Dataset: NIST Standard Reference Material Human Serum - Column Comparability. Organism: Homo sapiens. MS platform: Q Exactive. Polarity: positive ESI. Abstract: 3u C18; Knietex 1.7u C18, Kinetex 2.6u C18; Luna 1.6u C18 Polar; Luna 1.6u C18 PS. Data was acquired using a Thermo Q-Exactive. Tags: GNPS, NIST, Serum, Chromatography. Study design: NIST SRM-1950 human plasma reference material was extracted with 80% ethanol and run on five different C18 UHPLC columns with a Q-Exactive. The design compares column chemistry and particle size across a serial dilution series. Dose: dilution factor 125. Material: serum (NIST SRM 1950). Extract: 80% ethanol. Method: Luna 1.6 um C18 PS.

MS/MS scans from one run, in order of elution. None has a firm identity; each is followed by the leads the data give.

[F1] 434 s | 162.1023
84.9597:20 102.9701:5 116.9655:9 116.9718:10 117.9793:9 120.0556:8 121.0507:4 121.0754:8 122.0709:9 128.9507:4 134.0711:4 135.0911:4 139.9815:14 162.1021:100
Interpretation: Ion formula probably C9H12N3+. A better scan would help confirm this.

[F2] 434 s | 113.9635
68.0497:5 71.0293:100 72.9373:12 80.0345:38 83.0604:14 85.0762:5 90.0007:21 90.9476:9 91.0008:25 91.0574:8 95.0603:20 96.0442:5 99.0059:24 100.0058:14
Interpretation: Likely iron adduct ion: FeC2H4NO+. A better scan would help confirm this. Estimated probability 0.95.

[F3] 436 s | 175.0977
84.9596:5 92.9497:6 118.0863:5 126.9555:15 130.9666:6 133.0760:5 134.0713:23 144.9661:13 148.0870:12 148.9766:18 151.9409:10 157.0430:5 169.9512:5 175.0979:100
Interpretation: Ion formula probably C9H11N4+. This ion alone may not settle the call.

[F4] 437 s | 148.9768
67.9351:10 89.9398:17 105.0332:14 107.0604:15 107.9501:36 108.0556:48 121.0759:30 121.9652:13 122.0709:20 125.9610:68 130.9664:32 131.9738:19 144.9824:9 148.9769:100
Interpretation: Likely iron adduct ion: FeC3H6N2Na+. Estimated probability 0.97.

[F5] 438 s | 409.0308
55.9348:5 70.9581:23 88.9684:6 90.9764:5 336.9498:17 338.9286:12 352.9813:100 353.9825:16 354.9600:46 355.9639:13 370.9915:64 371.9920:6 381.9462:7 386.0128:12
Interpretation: Reads as inorganic or metal-containing ion. Estimated probability 0.80.

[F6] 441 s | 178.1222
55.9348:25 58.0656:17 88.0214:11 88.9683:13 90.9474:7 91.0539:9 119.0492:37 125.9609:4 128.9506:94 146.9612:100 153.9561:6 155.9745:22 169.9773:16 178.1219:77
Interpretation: Ion formula probably C11H16NO+. Much of the strong signal is not assigned to this ion.

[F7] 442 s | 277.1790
55.9349:8 57.0703:41[C4H9+ (*C(C)(C)C)] 147.0440:64[C9H7O2+ coumaroyl acylium] 165.0545:100[C9H9O3+ (loss of C8H16)] 166.0577:6 169.9324:6 183.9121:7 201.9225:8 203.1061:17[C13H15O2+ (loss of C4H10O)] 203.9371:7 213.9225:65 221.1171:42[C13H17O3+ (*c1cc(C=CC(=O)O)cc(C(C)(C)C)c1O)] 231.9334:20 236.9388:8
Interpretation: [M+H]+ of C17H24O3, probably 3,5-Di-tert-butyl-4-hydroxycinnamic acid, (E)-, CC(C)(C)c1cc(C=CC(=O)O)cc(C(C)(C)C)c1O. Estimated probability 0.70.
Ranked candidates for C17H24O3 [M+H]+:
- 3,5-Di-tert-butyl-4-hydroxycinnamic acid, (E)-, CC(C)(C)c1cc(C=CC(=O)O)cc(C(C)(C)C)c1O (70%)
- other (30%)

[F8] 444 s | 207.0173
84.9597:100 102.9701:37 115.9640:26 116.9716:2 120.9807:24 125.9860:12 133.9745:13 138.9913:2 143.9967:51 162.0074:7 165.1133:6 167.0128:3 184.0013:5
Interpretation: Reads as inorganic or metal-containing ion. Estimated probability 0.80.
